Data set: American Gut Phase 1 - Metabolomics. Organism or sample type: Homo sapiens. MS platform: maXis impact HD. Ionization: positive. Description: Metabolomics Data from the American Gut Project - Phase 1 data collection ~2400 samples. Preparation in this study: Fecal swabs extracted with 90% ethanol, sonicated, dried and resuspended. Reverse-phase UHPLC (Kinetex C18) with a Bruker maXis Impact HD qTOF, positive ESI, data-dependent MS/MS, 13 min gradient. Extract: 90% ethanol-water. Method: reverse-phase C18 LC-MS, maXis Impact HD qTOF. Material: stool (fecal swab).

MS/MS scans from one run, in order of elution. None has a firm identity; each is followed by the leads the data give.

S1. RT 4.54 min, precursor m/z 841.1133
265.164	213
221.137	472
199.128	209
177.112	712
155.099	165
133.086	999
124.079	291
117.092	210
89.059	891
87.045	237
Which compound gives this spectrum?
Fragments with one fitting formula: 89.059 C4H9O2+, 87.045 C4H7O2+. Often a marker: 89.059 (polyethylene glycol unit); isomers are possible.

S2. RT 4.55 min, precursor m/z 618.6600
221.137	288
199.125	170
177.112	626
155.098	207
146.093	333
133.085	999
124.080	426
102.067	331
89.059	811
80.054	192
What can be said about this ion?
Fragments with one fitting formula: 89.059 C4H9O2+. Often a marker: 89.059 (polyethylene glycol unit); isomers are possible.

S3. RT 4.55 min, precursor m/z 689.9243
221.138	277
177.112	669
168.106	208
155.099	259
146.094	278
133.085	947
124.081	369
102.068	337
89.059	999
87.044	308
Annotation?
Fragments with one fitting formula: 89.059 C4H9O2+, 87.044 C4H7O2+. Often a marker: 89.059 (polyethylene glycol unit); isomers are possible.

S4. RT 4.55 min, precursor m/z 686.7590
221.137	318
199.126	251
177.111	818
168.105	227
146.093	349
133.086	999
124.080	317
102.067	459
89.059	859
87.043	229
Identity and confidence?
Fragments with one fitting formula: 89.059 C4H9O2+, 87.043 C4H7O2+. Often a marker: 89.059 (polyethylene glycol unit); isomers are possible.

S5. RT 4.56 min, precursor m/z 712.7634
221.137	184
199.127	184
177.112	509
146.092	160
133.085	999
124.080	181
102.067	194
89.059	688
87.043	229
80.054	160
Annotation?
Fragments with one fitting formula: 89.059 C4H9O2+, 87.043 C4H7O2+. Often a marker: 89.059 (polyethylene glycol unit); isomers are possible.

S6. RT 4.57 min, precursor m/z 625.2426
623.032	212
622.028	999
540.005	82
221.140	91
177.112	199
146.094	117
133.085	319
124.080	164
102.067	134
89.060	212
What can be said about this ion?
Fragments with one fitting formula: 89.060 C4H9O2+. Often a marker: 89.060 (polyethylene glycol unit); isomers are possible.

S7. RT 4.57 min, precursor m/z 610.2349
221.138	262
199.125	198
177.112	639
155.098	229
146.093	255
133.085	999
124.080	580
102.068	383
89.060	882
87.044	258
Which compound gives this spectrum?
Fragments with one fitting formula: 89.060 C4H9O2+, 87.044 C4H7O2+. Often a marker: 89.060 (polyethylene glycol unit); isomers are possible.

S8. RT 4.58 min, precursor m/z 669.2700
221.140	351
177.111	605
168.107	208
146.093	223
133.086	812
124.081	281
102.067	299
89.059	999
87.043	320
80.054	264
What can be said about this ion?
Fragments with one fitting formula: 89.059 C4H9O2+, 87.043 C4H7O2+. Often a marker: 89.059 (polyethylene glycol unit); isomers are possible.
